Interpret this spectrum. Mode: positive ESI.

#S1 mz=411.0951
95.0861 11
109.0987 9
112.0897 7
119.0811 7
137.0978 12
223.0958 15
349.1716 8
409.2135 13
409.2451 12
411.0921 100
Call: Tentative composition C20H15F3N2NaO3+. This ion alone may not settle the call. It comes off at 7.2 min.

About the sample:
Organism or sample type: Paraeggerthella hongkongensis
Mass spectrometer: maXis
Preparation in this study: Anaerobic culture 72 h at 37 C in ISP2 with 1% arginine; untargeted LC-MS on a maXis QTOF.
This injection: strain: RC22A; medium: ISP2 with 1% arginine; method: maXis; time: 72 h; setting: anaerobic, 37 C
Study: UCSF E lenta cultures of 30 isolates
Keywords: culture
